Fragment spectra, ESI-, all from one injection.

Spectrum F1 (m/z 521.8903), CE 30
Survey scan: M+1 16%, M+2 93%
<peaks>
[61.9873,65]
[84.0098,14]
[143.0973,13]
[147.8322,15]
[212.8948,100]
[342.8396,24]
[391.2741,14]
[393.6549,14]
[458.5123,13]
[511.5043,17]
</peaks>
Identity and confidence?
Likely inorganic or metal-containing ion. Observed at 9.4 min.

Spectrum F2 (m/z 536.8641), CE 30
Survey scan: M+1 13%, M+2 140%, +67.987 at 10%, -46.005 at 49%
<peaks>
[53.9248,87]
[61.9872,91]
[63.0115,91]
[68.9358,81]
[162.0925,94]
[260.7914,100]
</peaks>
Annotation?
Likely inorganic or metal-containing ion. Observed at 9.5 min.

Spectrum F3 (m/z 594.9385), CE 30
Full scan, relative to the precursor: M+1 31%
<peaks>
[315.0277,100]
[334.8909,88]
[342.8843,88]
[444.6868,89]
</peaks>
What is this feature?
Likely inorganic or metal-containing ion. Observed at 9.5 min.

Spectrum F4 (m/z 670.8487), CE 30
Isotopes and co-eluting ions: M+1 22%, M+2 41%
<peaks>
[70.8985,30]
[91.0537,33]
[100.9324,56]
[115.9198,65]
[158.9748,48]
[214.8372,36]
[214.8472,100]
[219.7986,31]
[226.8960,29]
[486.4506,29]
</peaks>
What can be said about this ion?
Likely inorganic or metal-containing ion. Observed at 9.5 min.

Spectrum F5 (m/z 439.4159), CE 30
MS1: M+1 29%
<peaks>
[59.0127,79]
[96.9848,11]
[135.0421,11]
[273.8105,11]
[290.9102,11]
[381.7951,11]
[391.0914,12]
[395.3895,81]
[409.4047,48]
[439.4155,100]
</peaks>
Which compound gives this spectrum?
Tentative composition C28H55O3-. This spectrum alone may not be enough to confirm it. Observed at 9.6 min.

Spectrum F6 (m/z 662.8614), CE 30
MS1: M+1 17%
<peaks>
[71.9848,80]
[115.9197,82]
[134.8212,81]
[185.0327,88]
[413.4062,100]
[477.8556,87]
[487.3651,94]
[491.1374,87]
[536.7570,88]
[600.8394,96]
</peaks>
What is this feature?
Likely inorganic or metal-containing ion. Observed at 9.6 min.

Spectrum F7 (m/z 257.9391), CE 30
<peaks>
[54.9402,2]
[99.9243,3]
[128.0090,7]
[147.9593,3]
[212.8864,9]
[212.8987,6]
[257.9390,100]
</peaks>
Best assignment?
Likely inorganic or metal-containing ion. Observed at 9.6 min.

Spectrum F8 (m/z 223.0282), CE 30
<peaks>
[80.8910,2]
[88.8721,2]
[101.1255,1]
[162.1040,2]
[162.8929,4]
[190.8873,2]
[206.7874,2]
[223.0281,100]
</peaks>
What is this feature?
Likely inorganic or metal-containing ion. Observed at 9.6 min.

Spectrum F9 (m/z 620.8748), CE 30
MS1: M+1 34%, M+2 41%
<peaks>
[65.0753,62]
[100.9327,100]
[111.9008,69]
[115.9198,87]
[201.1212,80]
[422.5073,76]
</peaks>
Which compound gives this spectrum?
Likely inorganic or metal-containing ion. Observed at 9.6 min.

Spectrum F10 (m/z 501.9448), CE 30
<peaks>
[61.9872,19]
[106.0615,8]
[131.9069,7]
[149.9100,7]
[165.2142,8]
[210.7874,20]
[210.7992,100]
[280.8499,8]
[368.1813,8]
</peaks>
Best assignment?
Likely inorganic or metal-containing ion. Observed at 9.7 min.

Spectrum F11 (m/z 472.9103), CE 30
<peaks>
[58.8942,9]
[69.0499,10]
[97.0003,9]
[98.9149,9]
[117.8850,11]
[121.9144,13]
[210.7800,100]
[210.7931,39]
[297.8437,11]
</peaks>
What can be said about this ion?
Likely inorganic or metal-containing ion. The spectrum may be mixed. Observed at 9.7 min.

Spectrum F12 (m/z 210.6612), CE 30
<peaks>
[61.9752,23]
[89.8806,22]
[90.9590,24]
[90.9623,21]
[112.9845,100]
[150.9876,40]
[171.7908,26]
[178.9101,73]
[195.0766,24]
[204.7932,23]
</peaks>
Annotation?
Likely inorganic or metal-containing ion. Observed at 9.8 min.

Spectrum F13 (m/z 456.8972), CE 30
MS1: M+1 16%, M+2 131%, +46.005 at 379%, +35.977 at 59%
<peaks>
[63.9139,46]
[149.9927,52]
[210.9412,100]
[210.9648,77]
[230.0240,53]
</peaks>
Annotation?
Likely inorganic or metal-containing ion. Observed at 9.8 min.

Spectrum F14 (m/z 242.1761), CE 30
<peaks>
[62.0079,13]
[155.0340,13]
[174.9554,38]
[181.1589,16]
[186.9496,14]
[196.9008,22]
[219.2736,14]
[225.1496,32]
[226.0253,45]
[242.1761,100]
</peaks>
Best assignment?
Tentative composition C13H24NO3-. This spectrum alone may not be enough to confirm it. Much of the strong signal is not assigned to this ion. Observed at 9.8 min.

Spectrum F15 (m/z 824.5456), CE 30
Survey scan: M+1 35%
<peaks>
[126.0898,20]
[242.1191,18] = C15H16NO2-
[253.2165,67] = C16H29O2-
[295.7732,19]
[303.2333,100] = C20H31O2-
[306.0870,21] = C12H19O7P-•
[368.3293,17]
[397.4548,18]
[600.8668,20]
[713.5771,18]
</peaks>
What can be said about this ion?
Likely the lipid PC 36:5 (C44H78NO8P, [M+HCOO]-). Observed at 9.8 min.

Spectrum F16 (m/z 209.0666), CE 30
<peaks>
[59.9416,9]
[64.9023,8]
[81.0794,8]
[112.9846,10]
[141.0240,8]
[144.1079,9]
[149.0087,100] = C4H5O6- (C3H8O lost)
[180.9657,12]
[206.1404,9]
</peaks>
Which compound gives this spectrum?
Tentative composition C7H13O7-. Observed at 9.8 min.

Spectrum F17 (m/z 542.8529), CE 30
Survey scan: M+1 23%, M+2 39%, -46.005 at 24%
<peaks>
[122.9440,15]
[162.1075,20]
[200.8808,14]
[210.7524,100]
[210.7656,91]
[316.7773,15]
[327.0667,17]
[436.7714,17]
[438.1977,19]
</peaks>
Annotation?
Likely inorganic or metal-containing ion. Observed at 9.9 min.

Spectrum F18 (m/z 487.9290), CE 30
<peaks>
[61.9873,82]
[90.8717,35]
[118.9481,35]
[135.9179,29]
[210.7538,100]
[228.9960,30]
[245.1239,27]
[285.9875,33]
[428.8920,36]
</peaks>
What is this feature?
Likely inorganic or metal-containing ion. Observed at 9.9 min.

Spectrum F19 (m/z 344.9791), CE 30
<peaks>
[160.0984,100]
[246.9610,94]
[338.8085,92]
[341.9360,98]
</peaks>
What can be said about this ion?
Likely inorganic or metal-containing ion. Observed at 9.9 min.

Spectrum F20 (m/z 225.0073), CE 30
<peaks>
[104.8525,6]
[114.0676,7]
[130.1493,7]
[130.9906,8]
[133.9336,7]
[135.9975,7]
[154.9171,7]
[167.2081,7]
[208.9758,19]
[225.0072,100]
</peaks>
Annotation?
Tentative composition C9H6ClN2O3-. The spectrum may be mixed. Observed at 9.9 min.

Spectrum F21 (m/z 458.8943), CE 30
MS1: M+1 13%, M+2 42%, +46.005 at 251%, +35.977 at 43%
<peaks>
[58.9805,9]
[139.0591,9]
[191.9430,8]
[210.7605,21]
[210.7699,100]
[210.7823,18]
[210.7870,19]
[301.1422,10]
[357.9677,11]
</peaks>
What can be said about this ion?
Likely inorganic or metal-containing ion. Observed at 9.9 min.

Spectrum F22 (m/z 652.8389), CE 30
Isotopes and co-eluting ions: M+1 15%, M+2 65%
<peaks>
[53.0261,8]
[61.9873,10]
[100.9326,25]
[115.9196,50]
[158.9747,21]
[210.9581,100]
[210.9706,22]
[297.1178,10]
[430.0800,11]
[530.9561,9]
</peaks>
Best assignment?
Likely inorganic or metal-containing ion. Observed at 9.9 min.

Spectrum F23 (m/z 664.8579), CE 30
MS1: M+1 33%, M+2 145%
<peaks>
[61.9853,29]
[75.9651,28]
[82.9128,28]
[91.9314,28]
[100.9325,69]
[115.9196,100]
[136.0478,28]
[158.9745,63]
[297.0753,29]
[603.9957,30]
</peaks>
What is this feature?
Likely inorganic or metal-containing ion. Observed at 9.9 min.

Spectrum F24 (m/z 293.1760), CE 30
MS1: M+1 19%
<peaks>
[61.9128,11]
[93.9752,10]
[193.1594,16] = C13H21O-
[211.0300,10]
[220.1465,30] = C14H20O2-•
[221.1544,97] = C14H21O2- (C3H4O2 lost)
[236.1053,100] = C13H16O4-•
[238.2796,11]
[274.8810,23]
[293.1792,31]
</peaks>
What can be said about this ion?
Tentatively CC(C)(C)C1=CC(O)(CCC(=O)O)C=C(C(C)(C)C)C1=O or a related isomer (C17H26O4, [M-H]-). Observed at 10.0 min.
Candidates for C17H26O4 [M-H]-, with the chance of each: CC(C)(C)C1=CC(O)(CCC(=O)O)C=C(C(C)(C)C)C1=O: 33% | 2-(3,5-ditert-butyl-4-hydroxyphenoxy)propanoic acid, CC(Oc1cc(C(C)(C)C)c(O)c(C(C)(C)C)c1)C(=O)O: 10% | none of these: 57%

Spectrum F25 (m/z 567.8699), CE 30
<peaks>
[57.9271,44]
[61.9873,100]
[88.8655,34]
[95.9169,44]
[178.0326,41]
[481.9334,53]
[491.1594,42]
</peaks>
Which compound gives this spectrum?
Likely inorganic or metal-containing ion. Observed at 10.0 min.

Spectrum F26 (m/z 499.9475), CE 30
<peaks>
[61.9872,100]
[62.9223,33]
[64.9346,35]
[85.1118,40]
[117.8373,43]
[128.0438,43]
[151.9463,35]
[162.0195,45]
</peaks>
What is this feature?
Likely inorganic or metal-containing ion. Observed at 10.0 min.

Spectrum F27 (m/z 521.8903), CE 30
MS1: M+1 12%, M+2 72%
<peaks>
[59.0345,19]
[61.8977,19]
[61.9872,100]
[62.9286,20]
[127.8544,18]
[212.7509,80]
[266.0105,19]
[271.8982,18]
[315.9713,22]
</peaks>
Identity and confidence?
Likely inorganic or metal-containing ion. Observed at 10.0 min.

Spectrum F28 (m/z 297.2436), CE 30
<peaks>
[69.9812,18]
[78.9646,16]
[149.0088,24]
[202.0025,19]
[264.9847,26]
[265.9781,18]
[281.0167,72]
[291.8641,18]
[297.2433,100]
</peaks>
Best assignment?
Tentative composition C18H33O3-. The spectrum may be mixed. Observed at 10.0 min.

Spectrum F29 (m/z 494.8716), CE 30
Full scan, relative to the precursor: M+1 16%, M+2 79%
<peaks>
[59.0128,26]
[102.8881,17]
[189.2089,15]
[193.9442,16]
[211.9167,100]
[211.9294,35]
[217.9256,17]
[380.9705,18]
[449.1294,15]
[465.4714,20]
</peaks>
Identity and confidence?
Likely inorganic or metal-containing ion. Observed at 10.0 min.

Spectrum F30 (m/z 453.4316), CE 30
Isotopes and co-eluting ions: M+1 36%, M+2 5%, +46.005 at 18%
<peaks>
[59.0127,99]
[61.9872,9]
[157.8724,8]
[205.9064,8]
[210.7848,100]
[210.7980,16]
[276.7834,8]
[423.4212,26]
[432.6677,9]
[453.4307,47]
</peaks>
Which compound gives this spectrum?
Tentative composition C29H57O3-. Observed at 10.0 min.

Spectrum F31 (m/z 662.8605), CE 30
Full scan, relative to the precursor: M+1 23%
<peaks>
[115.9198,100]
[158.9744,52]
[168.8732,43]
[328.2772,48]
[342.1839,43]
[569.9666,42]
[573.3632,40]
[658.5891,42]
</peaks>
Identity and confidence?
Likely inorganic or metal-containing ion. Observed at 10.1 min.

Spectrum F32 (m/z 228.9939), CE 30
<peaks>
[90.8665,7]
[112.9846,100] = C2F3O2-
[132.9910,6] = C2HF4O2- (C2H2F2O2 lost)
[153.1120,6]
[182.9880,47] = C3HF6O2- (CH2O2 lost)
[210.7571,6]
[214.2007,9]
</peaks>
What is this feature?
The ion is C4H3F6O4-. Likely class: Organooxygen compounds. This scan alone may not settle the call. Observed at 10.1 min.

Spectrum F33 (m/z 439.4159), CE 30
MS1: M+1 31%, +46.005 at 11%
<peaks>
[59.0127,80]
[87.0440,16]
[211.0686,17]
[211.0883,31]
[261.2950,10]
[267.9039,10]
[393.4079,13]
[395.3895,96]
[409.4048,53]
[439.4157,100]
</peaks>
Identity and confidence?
Tentative composition C28H55O3-. This spectrum alone may not be enough to confirm it. Observed at 10.1 min.

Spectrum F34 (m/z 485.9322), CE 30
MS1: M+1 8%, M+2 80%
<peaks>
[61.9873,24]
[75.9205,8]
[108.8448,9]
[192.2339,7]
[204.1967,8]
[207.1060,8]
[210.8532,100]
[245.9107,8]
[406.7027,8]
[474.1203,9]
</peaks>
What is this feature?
Likely inorganic or metal-containing ion. Observed at 10.1 min.

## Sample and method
Mass spectrometer: Thermo Q Exactive HF-X Orbitrap
Method: reversed phase C30, polarity switching
Run type: pooled QC
This injection: chromatography: Reversed phase; Thermo Accucore C30 (150 x 2.1 mm, 2.6 µm); sec fraction: QC Pool; sample source: Plasma VLDL Fraction; material: Blood (plasma)
Data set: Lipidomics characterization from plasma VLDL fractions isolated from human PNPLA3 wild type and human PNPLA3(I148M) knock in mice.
